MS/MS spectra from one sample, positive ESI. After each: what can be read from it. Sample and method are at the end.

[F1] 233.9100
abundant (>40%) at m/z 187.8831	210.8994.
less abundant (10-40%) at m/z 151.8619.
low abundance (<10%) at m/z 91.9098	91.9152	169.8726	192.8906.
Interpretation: Reads as inorganic or metal-containing ion. Confidence 0.80. Elutes at 11.4 min.

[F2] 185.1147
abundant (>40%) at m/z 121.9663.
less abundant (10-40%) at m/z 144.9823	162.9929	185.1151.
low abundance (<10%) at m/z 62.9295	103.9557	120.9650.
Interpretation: Reads as inorganic or metal-containing ion. Confidence 0.80. Elutes at 11.8 min.

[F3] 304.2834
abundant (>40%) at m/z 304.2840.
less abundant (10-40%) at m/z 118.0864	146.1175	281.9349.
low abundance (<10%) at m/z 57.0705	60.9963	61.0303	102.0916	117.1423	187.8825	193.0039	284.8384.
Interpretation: Low-mass fragments fit 146.1175 C7H16NO2+, 118.0864 C5H12NO2+, 102.0916 C5H12NO+, 57.0705 C4H9+. No formula scored well. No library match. Elutes at 11.7 min.

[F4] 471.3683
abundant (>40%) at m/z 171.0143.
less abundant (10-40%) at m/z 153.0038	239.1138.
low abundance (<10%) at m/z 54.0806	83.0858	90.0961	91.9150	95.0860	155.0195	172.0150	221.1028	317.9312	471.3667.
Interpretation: Low-mass fragments fit 95.0860 C7H11+, 83.0858 C6H11+. No formula scored well. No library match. Elutes at 11.0 min.

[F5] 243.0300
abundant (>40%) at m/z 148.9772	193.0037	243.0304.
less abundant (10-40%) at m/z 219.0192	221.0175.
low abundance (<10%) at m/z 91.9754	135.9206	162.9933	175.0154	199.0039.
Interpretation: Reads as metal adduct ion. Confidence 0.58. Elutes at 11.7 min.

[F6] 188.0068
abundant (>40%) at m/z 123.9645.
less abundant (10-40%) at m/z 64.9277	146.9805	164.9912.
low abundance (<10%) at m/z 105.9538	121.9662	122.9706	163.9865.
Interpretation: Reads as inorganic or metal-containing ion. Confidence 0.80. Elutes at 11.7 min.

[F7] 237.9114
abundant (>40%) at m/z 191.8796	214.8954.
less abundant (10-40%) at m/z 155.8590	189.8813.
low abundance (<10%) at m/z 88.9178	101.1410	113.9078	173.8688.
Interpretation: Reads as inorganic or metal-containing ion. Confidence 0.80. Elutes at 11.5 min.

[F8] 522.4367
abundant (>40%) at m/z 71.0861 [C5H11+]	89.0600	103.0390 [C4H7O3+]	103.0754 [C5H11O2+].
less abundant (10-40%) at m/z 57.0706 [C4H9+]	59.0499 [C3H7O+]	85.1018 [C6H13+]	87.0446 [C4H7O2+]	121.0864 [C5H13O3+]	133.0865.
low abundance (<10%) at m/z 69.0705 [C5H9+]	83.0862 [C6H11+]	97.1015 [C7H13+]	131.0701 [C6H11O3+]	147.0651 [C6H11O4+]	207.1229 [C9H19O5+]	253.1280 [C10H21O7+]	260.0485.
Interpretation: [M+NH4]+ of C28H56O7; a weak lead is CCCCCCCCCCCCCCCCCCOCCOCCOCCOCCOCC(=O)O or something close to it. Confidence 0.50. Elutes at 11.0 min.
Ranked candidates for C28H56O7 [M+NH4]+: CCCCCCCCCCCCCCCCCCOCCOCCOCCOCCOCC(=O)O, p=39% | not listed, p=61%

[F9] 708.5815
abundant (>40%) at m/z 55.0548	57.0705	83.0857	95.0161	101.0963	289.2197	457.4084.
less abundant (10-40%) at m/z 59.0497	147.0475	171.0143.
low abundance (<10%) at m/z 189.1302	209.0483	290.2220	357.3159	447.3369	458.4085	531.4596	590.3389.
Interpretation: Low-mass fragments fit 101.0963 C6H13O+, 83.0857 C6H11+, 59.0497 C3H7O+, 57.0705 C4H9+, 55.0548 C4H7+. No formula scored well. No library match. Elutes at 11.3 min.

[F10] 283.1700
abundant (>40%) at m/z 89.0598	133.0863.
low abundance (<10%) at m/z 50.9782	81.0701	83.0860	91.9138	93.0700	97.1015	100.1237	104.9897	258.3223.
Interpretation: Low-mass fragments fit 133.0863 C6H13O3+, 97.1015 C7H13+, 93.0700 C7H9+, 89.0598 C4H9O2+, 83.0860 C6H11+, 81.0701 C6H9+. No formula scored well. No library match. Elutes at 11.0 min.

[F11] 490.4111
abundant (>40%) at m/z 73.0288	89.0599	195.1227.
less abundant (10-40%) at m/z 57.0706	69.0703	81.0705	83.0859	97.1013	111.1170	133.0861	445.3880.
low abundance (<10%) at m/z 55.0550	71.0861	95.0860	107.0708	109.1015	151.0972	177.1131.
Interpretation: Ranked ion formulas (unconfirmed): C27H56NO6+ 0.83. The first would be C27H52O6 as [M+NH4]+. Under C27H56NO6+: peaks explained: 445.3880 C26H53O5+, 195.1227 C8H19O5+, 151.0972 C6H15O4+, 111.1170 C8H15+, 109.1015 C8H13+, 107.0708 C4H11O3+, 97.1013 C7H13+, 95.0860 C7H11+, 83.0859 C6H11+, 81.0705 C6H9+, 73.0288 C3H5O2+, 71.0861 C5H11+, 69.0703 C5H9+, 57.0706 C4H9+, 55.0550 C4H7+. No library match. Elutes at 11.0 min.

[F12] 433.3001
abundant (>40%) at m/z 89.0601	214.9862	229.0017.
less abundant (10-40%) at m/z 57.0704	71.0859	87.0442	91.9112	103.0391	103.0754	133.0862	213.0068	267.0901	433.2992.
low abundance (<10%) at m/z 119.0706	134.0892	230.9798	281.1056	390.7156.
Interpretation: Low-mass fragments fit 133.0862 C6H13O3+, 119.0706 C5H11O3+, 103.0754 C5H11O2+, 103.0391 C4H7O3+, 89.0601 C4H9O2+, 87.0442 C4H7O2+, 71.0859 C5H11+, 57.0704 C4H9+. No formula scored well. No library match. Elutes at 11.0 min.

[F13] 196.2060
abundant (>40%) at m/z 196.2061 [C13H26N+ precursor].
less abundant (10-40%) at m/z 114.1278 [C7H16N+ loss of C6H10].
low abundance (<10%) at m/z 55.0547 [C4H7+]	55.0591	82.0748	83.0857 [C6H11+]	91.9101	91.9152	97.0649	114.0914	179.1173.
Interpretation: [M+H]+ of C13H25N; a weak lead is N,N-Dicyclohexylmethylamine, CN(C1CCCCC1)C1CCCCC1 or something close to it. The call may need more than this one scan. Confidence 0.54. Elutes at 11.6 min.
Ranked candidates for C13H25N [M+H]+: N,N-Dicyclohexylmethylamine, CN(C1CCCCC1)C1CCCCC1, p=43% | N-hept-6-enylcyclohexanamine, C=CCCCCCNC1CCCCC1, p=5% | not listed, p=52%

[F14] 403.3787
abundant (>40%) at m/z 89.0599.
less abundant (10-40%) at m/z 57.0703 [C4H9+]	71.0859 [C5H11+]	85.1015 [C6H13+]	133.0860	151.0969 [C6H15O4+].
low abundance (<10%) at m/z 91.9117	134.1358	241.2963	284.7816	334.1684.
Interpretation: [M+H]+ of C24H50O4; a weak lead is 2-[2-(2-octadecoxyethoxy)ethoxy]ethanol, CCCCCCCCCCCCCCCCCCOCCOCCOCCO or something close to it. Likely class: Organooxygen compounds. Confidence 0.53. Elutes at 11.2 min.
Ranked candidates for C24H50O4 [M+H]+: 2-[2-(2-octadecoxyethoxy)ethoxy]ethanol, CCCCCCCCCCCCCCCCCCOCCOCCOCCO, p=42% | not listed, p=58%

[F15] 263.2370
abundant (>40%) at m/z 81.0702 [C6H9+]	95.0856 [C7H11+]	109.1013 [C8H13+]	245.2266 [C18H29+ loss of H2O]	263.2369 [C18H31O+ precursor].
less abundant (10-40%) at m/z 67.0547 [C5H7+]	93.0701 [C7H9+]	107.0857 [C8H11+]	119.0853 [C9H11+]	121.1014 [C9H13+]	123.1170 [C9H15+]	133.1014 [C10H13+]	135.1168 [C10H15+]	147.1167 [C11H15+]	149.1327 [C11H17+]	161.1323 [C12H17+]	163.1483 [C12H19+]	175.1483 [C13H19+ loss of C5H12O].
Interpretation: Ion formula C18H31O+; adduct and structure open. Likely class: Fatty Acyls. Confidence 1.00. Elutes at 11.2 min.

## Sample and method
Instrument: Q Exactive
Study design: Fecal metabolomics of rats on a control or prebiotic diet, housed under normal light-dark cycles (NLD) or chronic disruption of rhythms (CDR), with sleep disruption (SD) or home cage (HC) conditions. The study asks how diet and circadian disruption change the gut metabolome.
Run type: blank
Data set: ONR Primary - Rat - fecal
Tags: ONR, Stool, metabolomics, sleep, GNPS
Repository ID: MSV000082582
